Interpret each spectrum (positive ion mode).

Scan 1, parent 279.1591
262.1794,5|220.9734,2|149.0234,100 C8H5O3+
Ion C16H23O4+, likely [M+H]+ of C16H22O4; structure open. Class: Benzene and substituted derivatives. This scan alone may not settle the call. Elutes at 514 s.
Structure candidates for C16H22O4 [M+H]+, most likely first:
Dibutyl phthalate, CCCCOC(=O)c1ccccc1C(=O)OCCCC 0.22
Diisobutyl phthalate, CC(C)COC(=O)c1ccccc1C(=O)OCC(C)C 0.05
Octyl hydrogen phthalate, CCCCCCCCOC(=O)c1ccccc1C(=O)O 0.05
other 0.68

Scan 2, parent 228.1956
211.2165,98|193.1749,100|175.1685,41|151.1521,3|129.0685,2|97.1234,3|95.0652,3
Ion formula probably C13H26NO2+. This scan alone may not settle the call. Much of the strong signal is not assigned to this ion. Elutes at 588 s.

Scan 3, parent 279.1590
262.1802,7|149.0234,100 C8H5O3+|135.0808,11 C9H11O+|133.0648,9 C9H9O+|105.0699,2
[M+H]+ of C16H22O4; probably Dibutyl phthalate, CCCCOC(=O)c1ccccc1C(=O)OCCCC or a near isomer. Elutes at 565 s.
Structure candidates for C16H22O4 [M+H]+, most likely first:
Dibutyl phthalate, CCCCOC(=O)c1ccccc1C(=O)OCCCC 0.72
Diisobutyl phthalate, CC(C)COC(=O)c1ccccc1C(=O)OCC(C)C 0.05
other 0.23

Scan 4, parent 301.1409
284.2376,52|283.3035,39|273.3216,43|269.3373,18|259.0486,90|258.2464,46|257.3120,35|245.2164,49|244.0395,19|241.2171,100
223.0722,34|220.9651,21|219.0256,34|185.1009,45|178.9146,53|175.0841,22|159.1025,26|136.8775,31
The ion is C16H22NaO4+. This ion alone may not settle the call. Much of the strong signal is not assigned to this ion. Elutes at 606 s.

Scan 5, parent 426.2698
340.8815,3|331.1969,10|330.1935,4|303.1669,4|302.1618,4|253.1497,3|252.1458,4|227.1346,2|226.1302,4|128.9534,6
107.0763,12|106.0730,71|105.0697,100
Low-mass fragments fit 105.0697 C8H9+. No formula scored well. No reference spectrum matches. Elutes at 510 s.

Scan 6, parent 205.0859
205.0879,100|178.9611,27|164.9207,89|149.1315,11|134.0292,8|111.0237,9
Likely inorganic or metal-containing ion. This scan alone may not settle the call. Elutes at 532 s.

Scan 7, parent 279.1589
262.1793,6|149.0233,100 C8H5O3+
Ion C16H23O4+, likely [M+H]+ of C16H22O4; structure open. Class: Benzene and substituted derivatives. Elutes at 558 s.
Structure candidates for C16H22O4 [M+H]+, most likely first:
Dibutyl phthalate, CCCCOC(=O)c1ccccc1C(=O)OCCCC 0.29
Diisobutyl phthalate, CC(C)COC(=O)c1ccccc1C(=O)OCC(C)C 0.07
Octyl hydrogen phthalate, CCCCCCCCOC(=O)c1ccccc1C(=O)O 0.06
other 0.58

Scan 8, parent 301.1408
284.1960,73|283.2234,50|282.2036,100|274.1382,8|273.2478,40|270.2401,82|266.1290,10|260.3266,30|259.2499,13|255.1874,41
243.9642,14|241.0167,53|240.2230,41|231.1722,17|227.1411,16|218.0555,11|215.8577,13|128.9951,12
The ion is C16H22NaO4+. This scan alone may not settle the call. Much of the strong signal is not assigned to this ion. Elutes at 537 s.

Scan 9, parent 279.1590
262.1802,6|149.0234,100 C8H5O3+|135.0805,5 C9H11O+|133.0649,2
Ion C16H23O4+, likely [M+H]+ of C16H22O4; structure open. Class: Benzene and substituted derivatives. Elutes at 503 s.
Structure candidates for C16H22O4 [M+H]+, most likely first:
Dibutyl phthalate, CCCCOC(=O)c1ccccc1C(=O)OCCCC 0.30
Diisobutyl phthalate, CC(C)COC(=O)c1ccccc1C(=O)OCC(C)C 0.11
MEHP, CCCCC(CC)COC(=O)c1ccccc1C(=O)O 0.07
Octyl hydrogen phthalate, CCCCCCCCOC(=O)c1ccccc1C(=O)O 0.05
other 0.47

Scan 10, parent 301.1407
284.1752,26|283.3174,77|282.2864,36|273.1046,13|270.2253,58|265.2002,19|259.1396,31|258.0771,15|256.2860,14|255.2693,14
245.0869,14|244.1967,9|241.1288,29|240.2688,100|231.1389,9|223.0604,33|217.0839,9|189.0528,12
The ion is C16H22NaO4+. This scan alone may not settle the call. Much of the strong signal is not assigned to this ion. Elutes at 551 s.

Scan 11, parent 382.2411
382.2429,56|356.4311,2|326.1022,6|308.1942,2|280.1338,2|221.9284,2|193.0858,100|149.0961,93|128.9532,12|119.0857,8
Low-mass fragments fit 149.0961 C10H13O+, 119.0857 C9H11+. Candidate ion formulas, none certain: C21H36NO3S+, score 0.43. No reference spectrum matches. Elutes at 522 s.

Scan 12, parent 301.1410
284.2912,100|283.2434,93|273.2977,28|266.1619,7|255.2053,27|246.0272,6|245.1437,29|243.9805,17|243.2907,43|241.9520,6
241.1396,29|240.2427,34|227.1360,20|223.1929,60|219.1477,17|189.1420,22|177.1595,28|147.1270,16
The ion is C16H22NaO4+. This scan alone may not settle the call. Much of the strong signal is not assigned to this ion. Elutes at 529 s.

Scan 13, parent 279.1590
262.1795,5|149.0234,100 C8H5O3+
Ion C16H23O4+, likely [M+H]+ of C16H22O4; structure open. Class: Benzene and substituted derivatives. Elutes at 535 s.
Structure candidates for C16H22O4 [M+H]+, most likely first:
Dibutyl phthalate, CCCCOC(=O)c1ccccc1C(=O)OCCCC 0.30
Diisobutyl phthalate, CC(C)COC(=O)c1ccccc1C(=O)OCC(C)C 0.11
MEHP, CCCCC(CC)COC(=O)c1ccccc1C(=O)O 0.07
Octyl hydrogen phthalate, CCCCCCCCOC(=O)c1ccccc1C(=O)O 0.05
other 0.47

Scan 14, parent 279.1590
262.1796,6|220.9709,2|149.0234,100 C8H5O3+|128.9531,2
Ion formula probably C16H23O4+. Class: Benzene and substituted derivatives. This scan alone may not settle the call. Elutes at 597 s.
Structure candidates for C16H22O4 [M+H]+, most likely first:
Dibutyl phthalate, CCCCOC(=O)c1ccccc1C(=O)OCCCC 0.20
Diisobutyl phthalate, CC(C)COC(=O)c1ccccc1C(=O)OCC(C)C 0.04
Octyl hydrogen phthalate, CCCCCCCCOC(=O)c1ccccc1C(=O)O 0.03
other 0.73

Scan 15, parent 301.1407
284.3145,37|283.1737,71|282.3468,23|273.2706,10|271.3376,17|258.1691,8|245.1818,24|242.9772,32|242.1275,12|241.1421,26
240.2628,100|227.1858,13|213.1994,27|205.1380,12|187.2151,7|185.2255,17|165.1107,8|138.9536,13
The ion is C16H22NaO4+. This ion alone may not settle the call. Much of the strong signal is not assigned to this ion. Elutes at 568 s.

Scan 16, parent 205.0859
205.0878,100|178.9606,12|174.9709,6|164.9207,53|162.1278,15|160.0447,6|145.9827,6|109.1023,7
Likely inorganic or metal-containing ion. This scan alone may not settle the call. Elutes at 574 s.

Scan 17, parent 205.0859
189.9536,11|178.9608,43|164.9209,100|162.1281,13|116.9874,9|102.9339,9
Likely inorganic or metal-containing ion. Elutes at 509 s.

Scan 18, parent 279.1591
262.1797,6|149.0234,100 C8H5O3+|135.0804,14 C9H11O+|133.0649,11 C9H9O+|105.0699,2
Ion C16H23O4+, likely [M+H]+ of C16H22O4; structure open. Class: Benzene and substituted derivatives. Elutes at 524 s.
Structure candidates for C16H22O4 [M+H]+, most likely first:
Dibutyl phthalate, CCCCOC(=O)c1ccccc1C(=O)OCCCC 0.18
Diisobutyl phthalate, CC(C)COC(=O)c1ccccc1C(=O)OCC(C)C 0.06
Octyl hydrogen phthalate, CCCCCCCCOC(=O)c1ccccc1C(=O)O 0.06
other 0.70

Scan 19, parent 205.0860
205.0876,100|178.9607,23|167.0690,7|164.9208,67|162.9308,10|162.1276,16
Likely inorganic or metal-containing ion. This scan alone may not settle the call. Elutes at 602 s.

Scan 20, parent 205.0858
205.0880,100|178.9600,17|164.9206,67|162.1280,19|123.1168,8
Likely inorganic or metal-containing ion. This scan alone may not settle the call. Elutes at 562 s.

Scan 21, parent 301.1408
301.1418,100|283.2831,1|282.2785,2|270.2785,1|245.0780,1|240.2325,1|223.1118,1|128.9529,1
The ion is C16H22NaO4+. This scan alone may not settle the call. Elutes at 536 s.

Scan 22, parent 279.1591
262.1804,6|149.0234,100 C8H5O3+|128.9535,3
Ion C16H23O4+, likely [M+H]+ of C16H22O4; structure open. Elutes at 577 s.
Structure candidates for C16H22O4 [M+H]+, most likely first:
Dibutyl phthalate, CCCCOC(=O)c1ccccc1C(=O)OCCCC 0.30
Diisobutyl phthalate, CC(C)COC(=O)c1ccccc1C(=O)OCC(C)C 0.11
MEHP, CCCCC(CC)COC(=O)c1ccccc1C(=O)O 0.07
Octyl hydrogen phthalate, CCCCCCCCOC(=O)c1ccccc1C(=O)O 0.05
other 0.47

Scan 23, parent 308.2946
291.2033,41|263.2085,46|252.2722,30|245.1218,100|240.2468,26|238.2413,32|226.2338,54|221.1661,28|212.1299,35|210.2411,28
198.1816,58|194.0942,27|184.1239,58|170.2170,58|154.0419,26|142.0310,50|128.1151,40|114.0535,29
Ion formula probably C20H38NO+. This scan alone may not settle the call. Much of the strong signal is not assigned to this ion. Elutes at 600 s.

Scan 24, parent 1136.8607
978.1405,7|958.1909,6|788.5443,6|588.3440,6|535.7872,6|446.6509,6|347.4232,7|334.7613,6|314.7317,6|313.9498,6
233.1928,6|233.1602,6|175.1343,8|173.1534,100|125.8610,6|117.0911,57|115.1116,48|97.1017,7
Low-mass fragments fit 173.1534 C10H21O2+, 117.0911 C6H13O2+, 115.1116 C7H15O+, 97.1017 C7H13+. No formula scored well. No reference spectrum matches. Elutes at 500 s.

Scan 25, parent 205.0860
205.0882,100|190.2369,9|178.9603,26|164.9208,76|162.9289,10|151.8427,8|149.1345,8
Likely inorganic or metal-containing ion. Elutes at 518 s.

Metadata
Sample origin: Homo sapiens
Mass spectrometer: LTQ Orbitrap Velos
Treatment: Zika virus infection
Strain: Huh7 cell line
Material: cultured cells (lipid extract)
Time: 24 h post infection
Method: positive ion mode lipidomics, LC-MS/MS
Dataset: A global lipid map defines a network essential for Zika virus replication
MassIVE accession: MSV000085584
